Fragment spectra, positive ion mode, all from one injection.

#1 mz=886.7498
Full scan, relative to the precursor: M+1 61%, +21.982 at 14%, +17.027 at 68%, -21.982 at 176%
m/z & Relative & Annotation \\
575.4997 & 100 & C37H67O4+ \\
589.4786 & 94 & C37H65O5+ \\
613.4788 & 77 & C39H65O5+ \\
277.2142 & 61 & C18H29O2+ \\
601.5107 & 48 &  \\
573.4842 & 47 & C37H65O4+ \\
818.6088 & 43 &  \\
599.4995 & 41 & C39H67O4+ \\
95.0850 & 33 & C7H11+ \\
81.0695 & 26 & C6H9+ \\
135.1160 & 24 & C10H15+ \\
109.1006 & 23 & C8H13+ \\
179.1418 & 21 & C12H19O+ \\
600.5024 & 21 &  \\
121.1005 & 18 & C9H13+ \\
337.2708 & 18 & C21H37O3+ \\
587.4629 & 17 & C37H63O5+ \\
263.2349 & 17 & C18H31O+ \\
123.1161 & 17 & C9H15+ \\
147.1159 & 16 & C11H15+ \\
259.2041 & 16 & C18H27O+ \\
615.4946 & 16 & C39H67O5+ \\
ID: Best ion formula, uncertain: C55H100NO7+. tR 13.9 min. CE 27.

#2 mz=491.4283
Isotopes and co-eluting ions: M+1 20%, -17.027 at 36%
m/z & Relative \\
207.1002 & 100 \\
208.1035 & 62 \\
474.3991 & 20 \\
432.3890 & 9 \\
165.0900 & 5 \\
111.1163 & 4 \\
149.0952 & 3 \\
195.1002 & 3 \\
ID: Tentatively alpha-TOCHOPHERYL ACETATE, CC(=O)Oc1c(C)c(C)c2c(c1C)CCC(C)(CCCC(C)CCCC(C)CCCC(C)C)O2 or a related isomer (C31H52O3, [M+NH4]+). What was isolated is the M+1 isotope of that ion. Estimated probability 0.58. tR 13.9 min. CE 27.

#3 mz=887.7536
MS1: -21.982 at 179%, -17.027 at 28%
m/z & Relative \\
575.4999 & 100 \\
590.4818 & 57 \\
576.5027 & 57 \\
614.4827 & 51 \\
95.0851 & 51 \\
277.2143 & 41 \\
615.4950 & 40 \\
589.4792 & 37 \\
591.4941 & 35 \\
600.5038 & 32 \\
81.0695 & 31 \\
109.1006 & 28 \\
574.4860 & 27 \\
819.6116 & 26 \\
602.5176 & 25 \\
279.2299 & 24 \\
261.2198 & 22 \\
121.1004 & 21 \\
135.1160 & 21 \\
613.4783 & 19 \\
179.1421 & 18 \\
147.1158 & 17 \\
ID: Best ion formula, uncertain: C55H100NO7+. tR 13.9 min. CE 27.

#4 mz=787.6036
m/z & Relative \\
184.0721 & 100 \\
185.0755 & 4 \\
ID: The ion is C44H85NO8P+. What was isolated is the M+1 isotope of that ion. Estimated probability 0.92. The spectrum may be mixed. tR 13.9 min. CE 27.

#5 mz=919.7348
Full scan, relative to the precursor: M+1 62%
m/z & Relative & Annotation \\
919.7303 & 100 & C57H100NaO7+ precursor \\
639.4918 & 14 &  \\
319.2222 & 11 & C18H32NaO3+ \\
637.4764 & 10 &  \\
602.5188 & 4 &  \\
604.5333 & 4 &  \\
601.5150 & 3 &  \\
623.4971 & 3 &  \\
321.2379 & 2 & C18H34NaO3+ \\
603.5290 & 2 &  \\
620.5225 & 1 &  \\
619.5162 & 1 &  \\
95.0851 & 1 & C7H11+ \\
317.2063 & 1 & C18H30NaO3+ \\
81.0695 & 1 & C6H9+ \\
109.1006 & 1 & C8H13+ \\
339.2874 & 1 &  \\
605.5378 & 1 &  \\
621.4811 & 1 &  \\
884.7715 & 1 &  \\
618.5126 & 1 &  \\
606.5406 & 1 &  \\
ID: Best ion formula, uncertain: C57H100NaO7+. tR 13.9 min. CE 27.

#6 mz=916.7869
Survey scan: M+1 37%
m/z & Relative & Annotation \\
617.5092 & 100 & C39H69O5+ \\
603.5279 & 67 & C39H71O4+ \\
619.5232 & 58 & C39H71O5+ \\
601.5144 & 51 & C39H69O4+ \\
602.5192 & 25 &  \\
95.0851 & 20 & C7H11+ \\
618.5139 & 18 &  \\
279.2302 & 17 & C18H31O2+ \\
81.0695 & 15 & C6H9+ \\
616.4983 & 14 &  \\
109.1007 & 13 & C8H13+ \\
135.1161 & 10 & C10H15+ \\
121.1006 & 10 & C9H13+ \\
261.2197 & 9 & C18H29O+ \\
265.2513 & 9 & C18H33O+ \\
263.2357 & 8 & C18H31O+ \\
147.1160 & 8 & C11H15+ \\
615.4949 & 8 & C39H67O5+ \\
123.1162 & 8 & C9H15+ \\
600.5036 & 8 &  \\
97.1007 & 7 & C7H13+ \\
149.1316 & 7 & C11H17+ \\
ID: Best ion formula, uncertain: C57H106NO7+. tR 13.9 min. CE 27.

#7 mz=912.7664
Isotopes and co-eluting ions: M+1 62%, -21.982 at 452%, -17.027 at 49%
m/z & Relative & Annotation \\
615.4943 & 100 & C39H67O5+ \\
599.4996 & 78 & C39H67O4+ \\
95.0851 & 23 & C7H11+ \\
81.0695 & 19 & C6H9+ \\
279.2299 & 19 & C18H31O2+ \\
261.2195 & 16 & C18H29O+ \\
601.5154 & 15 & C39H69O4+ \\
109.1006 & 14 & C8H13+ \\
263.2353 & 12 & C18H31O+ \\
135.1160 & 11 & C10H15+ \\
597.4836 & 11 & C39H65O4+ \\
277.2143 & 11 & C18H29O2+ \\
613.4783 & 10 & C39H65O5+ \\
337.2714 & 10 & C21H37O3+ \\
123.1161 & 10 & C9H15+ \\
121.1005 & 9 & C9H13+ \\
147.1159 & 9 & C11H15+ \\
163.1472 & 9 & C12H19+ \\
149.1316 & 9 & C11H17+ \\
93.0694 & 8 & C7H9+ \\
107.0850 & 8 & C8H11+ \\
243.2089 & 7 & C18H27+ \\
ID: Best ion formula, uncertain: C57H102NO7+. tR 13.9 min. CE 27.

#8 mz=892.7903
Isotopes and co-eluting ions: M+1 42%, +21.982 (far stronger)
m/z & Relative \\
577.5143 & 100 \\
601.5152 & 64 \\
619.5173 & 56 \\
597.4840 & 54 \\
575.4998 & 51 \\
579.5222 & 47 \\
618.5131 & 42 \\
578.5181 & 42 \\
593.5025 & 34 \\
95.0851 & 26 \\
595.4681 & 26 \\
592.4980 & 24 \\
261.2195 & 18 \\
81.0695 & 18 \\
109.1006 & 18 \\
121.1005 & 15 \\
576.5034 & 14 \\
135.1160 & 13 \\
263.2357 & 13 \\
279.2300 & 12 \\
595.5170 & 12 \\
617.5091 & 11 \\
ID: The ion is C55H104NO7+. Likely class: Glycerolipids. What was isolated is the M+2 isotope of that ion. Estimated probability 0.96. tR 13.9 min. CE 27.

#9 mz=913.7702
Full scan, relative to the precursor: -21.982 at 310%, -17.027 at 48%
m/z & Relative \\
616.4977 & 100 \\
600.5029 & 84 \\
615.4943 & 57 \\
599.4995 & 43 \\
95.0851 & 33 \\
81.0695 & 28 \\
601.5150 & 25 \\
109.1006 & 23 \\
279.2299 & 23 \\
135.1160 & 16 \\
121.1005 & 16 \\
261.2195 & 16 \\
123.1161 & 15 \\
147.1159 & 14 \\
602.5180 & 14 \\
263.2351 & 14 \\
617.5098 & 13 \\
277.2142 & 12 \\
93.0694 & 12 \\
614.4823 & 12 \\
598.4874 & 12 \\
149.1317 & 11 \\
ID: Best ion formula, uncertain: C57H102NO7+. tR 13.9 min. CE 27.

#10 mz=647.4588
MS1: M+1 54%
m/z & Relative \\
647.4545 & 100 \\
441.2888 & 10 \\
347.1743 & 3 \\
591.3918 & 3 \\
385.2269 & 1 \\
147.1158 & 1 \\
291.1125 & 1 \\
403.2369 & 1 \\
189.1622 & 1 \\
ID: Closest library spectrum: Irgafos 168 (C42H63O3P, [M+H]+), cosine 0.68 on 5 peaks; too weak to name it. Candidate ion formulas, none certain: C42H64O3P+, score 0.35. Losses from the precursor: C4H8 to 591.3918. Low-mass fragments fit 147.1158 C11H15+. tR 13.9 min. CE 27.

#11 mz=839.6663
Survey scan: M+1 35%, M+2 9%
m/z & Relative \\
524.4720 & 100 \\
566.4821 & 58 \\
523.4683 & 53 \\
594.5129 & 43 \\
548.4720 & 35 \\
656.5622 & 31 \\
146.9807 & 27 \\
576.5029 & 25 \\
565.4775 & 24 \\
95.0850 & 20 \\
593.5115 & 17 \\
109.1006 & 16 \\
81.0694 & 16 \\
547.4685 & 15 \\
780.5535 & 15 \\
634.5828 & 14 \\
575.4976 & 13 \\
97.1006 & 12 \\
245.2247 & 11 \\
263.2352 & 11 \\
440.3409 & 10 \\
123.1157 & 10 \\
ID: Low-mass fragments fit 123.1157 C9H15+, 109.1006 C8H13+, 97.1006 C7H13+, 95.0850 C7H11+, 81.0694 C6H9+. tR 13.9 min. CE 27.

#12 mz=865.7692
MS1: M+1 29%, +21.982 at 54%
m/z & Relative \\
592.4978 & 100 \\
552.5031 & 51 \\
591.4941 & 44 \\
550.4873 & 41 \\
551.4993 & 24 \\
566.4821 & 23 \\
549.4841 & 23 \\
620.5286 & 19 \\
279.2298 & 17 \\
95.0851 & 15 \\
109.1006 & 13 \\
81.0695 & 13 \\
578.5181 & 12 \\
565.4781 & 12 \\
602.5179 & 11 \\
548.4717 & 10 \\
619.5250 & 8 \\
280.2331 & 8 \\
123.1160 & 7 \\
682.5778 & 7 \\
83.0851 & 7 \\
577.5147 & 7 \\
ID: Best ion formula, uncertain: C53H102NO7+. What was isolated is the M+1 isotope of that ion. tR 13.9 min. CE 27.

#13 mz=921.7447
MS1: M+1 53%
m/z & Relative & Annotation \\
921.7420 & 100 & C57H102NaO7+ precursor \\
639.4904 & 10 &  \\
319.2223 & 7 & C18H32NaO3+ \\
641.5039 & 7 & C39H70NaO5+ \\
321.2384 & 4 &  \\
640.4953 & 3 &  \\
320.2256 & 2 &  \\
638.4804 & 2 &  \\
637.4755 & 1 & C39H66NaO5+ \\
603.5258 & 1 & C37H72NaO4+ \\
604.5325 & 1 &  \\
625.5066 & 1 &  \\
623.4956 & 1 &  \\
602.5173 & 1 &  \\
601.5137 & 1 &  \\
ID: Best ion formula, uncertain: C57H102NaO7+. tR 13.9 min. CE 27.

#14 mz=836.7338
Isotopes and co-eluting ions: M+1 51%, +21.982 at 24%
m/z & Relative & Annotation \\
523.4686 & 100 & C33H63O4+ \\
563.4632 & 68 & C35H63O5+ \\
577.5149 & 63 & C37H69O4+ \\
591.4943 & 57 & C37H67O5+ \\
95.0851 & 31 & C7H11+ \\
261.2195 & 26 & C18H29O+ \\
109.1007 & 25 & C8H13+ \\
279.2299 & 24 & C18H31O2+ \\
81.0695 & 22 & C6H9+ \\
653.5435 & 21 &  \\
549.4822 & 20 & C35H65O4+ \\
551.5000 & 18 & C35H67O4+ \\
135.1162 & 15 & C10H15+ \\
313.2704 & 15 & C19H37O3+ \\
123.1161 & 15 & C9H15+ \\
521.4518 & 12 & C33H61O4+ \\
239.2354 & 12 & C16H31O+ \\
147.1161 & 11 & C11H15+ \\
243.2092 & 11 & C18H27+ \\
83.0848 & 10 & C6H11+ \\
121.1002 & 10 & C9H13+ \\
573.4838 & 10 &  \\
ID: Best ion formula, uncertain: C51H98NO7+. tR 13.9 min. CE 27.

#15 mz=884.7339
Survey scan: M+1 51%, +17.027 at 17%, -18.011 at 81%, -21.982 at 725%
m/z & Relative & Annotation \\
599.4993 & 100 & C39H67O4+ \\
197.0795 & 37 & C10H13O4+ \\
601.5149 & 36 & C39H69O4+ \\
337.2717 & 19 & C21H37O3+ \\
884.7303 & 18 & C55H98NO7+ precursor \\
198.0829 & 18 &  \\
81.0695 & 13 & C6H9+ \\
95.0851 & 12 & C7H11+ \\
109.1006 & 9 & C8H13+ \\
121.1005 & 7 & C9H13+ \\
263.2358 & 7 & C18H31O+ \\
339.2864 & 6 & C21H39O3+ \\
123.1158 & 5 & C9H15+ \\
149.1312 & 5 & C11H17+ \\
135.1158 & 5 & C10H15+ \\
137.1315 & 4 & C10H17+ \\
587.4628 & 4 &  \\
163.1468 & 4 &  \\
107.0847 & 3 &  \\
ID: Best ion formula, uncertain: C55H98NO7+. Estimated probability 0.58. tR 13.9 min. CE 27.

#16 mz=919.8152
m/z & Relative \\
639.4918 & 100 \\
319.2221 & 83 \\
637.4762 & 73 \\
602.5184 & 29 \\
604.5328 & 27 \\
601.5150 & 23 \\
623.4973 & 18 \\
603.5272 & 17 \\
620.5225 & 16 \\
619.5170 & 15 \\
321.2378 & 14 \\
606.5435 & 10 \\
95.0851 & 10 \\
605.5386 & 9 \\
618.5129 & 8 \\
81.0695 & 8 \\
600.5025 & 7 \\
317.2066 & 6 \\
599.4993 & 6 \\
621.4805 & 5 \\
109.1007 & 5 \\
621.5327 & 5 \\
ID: Best ion formula, uncertain: C57H108NO7+. What was isolated is the M+1 isotope of that ion. The spectrum may be mixed. tR 13.9 min. CE 27.

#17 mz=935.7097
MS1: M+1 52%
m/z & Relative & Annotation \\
935.6962 & 100 & C57H100KO7+ precursor \\
606.5466 & 21 &  \\
293.2096 & 19 & C18H29O3+ \\
867.6990 & 17 &  \\
636.5234 & 14 &  \\
634.5084 & 11 &  \\
339.2864 & 11 & C21H39O3+ \\
604.5347 & 10 &  \\
605.5475 & 10 & C39H73O4+ \\
661.5349 & 7 & C41H73O6+ \\
635.5206 & 7 & C39H71O6+ \\
277.2149 & 6 & C18H29O2+ \\
82.0977 & 6 &  \\
406.7257 & 6 &  \\
592.1736 & 6 &  \\
341.3037 & 6 & C21H41O3+ \\
278.2185 & 6 &  \\
608.5640 & 6 &  \\
147.1159 & 6 & C11H15+ \\
406.8137 & 6 &  \\
353.7185 & 6 &  \\
605.4727 & 5 & C37H65O6+ \\
ID: Best ion formula, uncertain: C57H100KO7+. tR 13.9 min. CE 27.

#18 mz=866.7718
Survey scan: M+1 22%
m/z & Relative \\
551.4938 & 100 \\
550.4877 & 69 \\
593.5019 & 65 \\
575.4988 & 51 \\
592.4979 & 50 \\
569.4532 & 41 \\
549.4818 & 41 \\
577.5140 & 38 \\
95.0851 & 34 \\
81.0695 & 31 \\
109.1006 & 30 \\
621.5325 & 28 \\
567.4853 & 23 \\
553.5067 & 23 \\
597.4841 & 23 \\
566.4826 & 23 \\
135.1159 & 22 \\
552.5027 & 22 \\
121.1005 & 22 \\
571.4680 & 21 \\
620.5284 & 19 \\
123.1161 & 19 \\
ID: The ion is C53H102NO7+. What was isolated is the M+2 isotope of that ion. Estimated probability 0.90. tR 13.9 min. CE 27.

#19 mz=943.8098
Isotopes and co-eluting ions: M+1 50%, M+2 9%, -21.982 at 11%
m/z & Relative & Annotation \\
646.5438 & 100 &  \\
600.5021 & 64 &  \\
616.4976 & 58 &  \\
630.5493 & 51 &  \\
645.5409 & 51 &  \\
599.4971 & 41 &  \\
628.5326 & 35 &  \\
95.0850 & 28 & C7H11+ \\
81.0695 & 26 & C6H9+ \\
629.5441 & 26 &  \\
109.1005 & 22 & C8H13+ \\
615.4953 & 20 &  \\
602.5182 & 20 &  \\
135.1159 & 16 & C10H15+ \\
147.1156 & 16 & C11H15+ \\
123.1160 & 14 & C9H15+ \\
279.2297 & 14 & C18H31O2+ \\
263.2351 & 13 & C18H31O+ \\
97.1005 & 13 & C7H13+ \\
121.1003 & 13 & C9H13+ \\
644.5297 & 12 &  \\
83.0849 & 12 & C6H11+ \\
ID: Best ion formula, uncertain: C58H107N2O7+. This ion alone may not settle the call. Estimated probability 0.69. tR 14.0 min. CE 27.

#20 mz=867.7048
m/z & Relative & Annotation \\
867.6986 & 100 & C53H96NaO7+ precursor \\
552.4998 & 14 &  \\
551.4931 & 11 &  \\
576.5019 & 8 &  \\
550.4847 & 8 &  \\
578.5178 & 7 &  \\
611.4609 & 7 & C37H64NaO5+ \\
594.5065 & 7 &  \\
570.4562 & 6 &  \\
319.2216 & 6 & C18H32NaO3+ \\
593.4999 & 5 &  \\
95.0850 & 5 & C7H11+ \\
81.0694 & 5 & C6H9+ \\
639.4914 & 5 & C39H68NaO5+ \\
600.5031 & 4 &  \\
585.4455 & 4 &  \\
109.1006 & 4 & C8H13+ \\
549.4813 & 4 &  \\
598.4871 & 4 &  \\
123.1157 & 3 & C9H15+ \\
135.1157 & 3 & C10H15+ \\
577.5140 & 3 &  \\
ID: Best ion formula, uncertain: C53H96NaO7+. This scan alone may not settle the call. Estimated probability 0.89. The spectrum may be mixed. tR 14.0 min. CE 27.

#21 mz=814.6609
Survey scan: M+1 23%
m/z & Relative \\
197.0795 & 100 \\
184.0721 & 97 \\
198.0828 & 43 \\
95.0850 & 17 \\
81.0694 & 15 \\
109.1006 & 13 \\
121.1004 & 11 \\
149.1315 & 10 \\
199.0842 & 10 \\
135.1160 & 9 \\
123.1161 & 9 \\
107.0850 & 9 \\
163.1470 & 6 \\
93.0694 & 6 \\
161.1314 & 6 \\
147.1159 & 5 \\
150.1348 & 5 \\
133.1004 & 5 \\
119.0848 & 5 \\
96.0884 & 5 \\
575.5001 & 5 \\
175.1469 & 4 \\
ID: Low-mass fragments fit 163.1470 C12H19+, 161.1314 C12H17+, 149.1315 C11H17+, 147.1159 C11H15+, 135.1160 C10H15+, 123.1161 C9H15+, 121.1004 C9H13+, 109.1006 C8H13+, 107.0850 C8H11+, 95.0850 C7H11+, 93.0694 C7H9+, 81.0694 C6H9+. tR 14.0 min. CE 27.

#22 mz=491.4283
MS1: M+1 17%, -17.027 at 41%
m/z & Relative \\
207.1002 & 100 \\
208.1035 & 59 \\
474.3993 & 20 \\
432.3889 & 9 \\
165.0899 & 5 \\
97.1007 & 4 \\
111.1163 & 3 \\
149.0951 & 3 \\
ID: Tentatively alpha-TOCHOPHERYL ACETATE, CC(=O)Oc1c(C)c(C)c2c(c1C)CCC(C)(CCCC(C)CCCC(C)CCCC(C)C)O2 or a related isomer (C31H52O3, [M+NH4]+). What was isolated is the M+1 isotope of that ion. Estimated probability 0.58. tR 14.0 min. CE 27.

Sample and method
Organism: Helicoverpa armigera
Mass spectrometer: Thermo Fusion Tribrid Orbitrap
Method: positive mode
Treatment: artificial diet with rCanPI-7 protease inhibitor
Material: whole larvae
Time: early response (0.5-6 h)
Medium: artificial diet
Sample metadata: sample source: Early
Data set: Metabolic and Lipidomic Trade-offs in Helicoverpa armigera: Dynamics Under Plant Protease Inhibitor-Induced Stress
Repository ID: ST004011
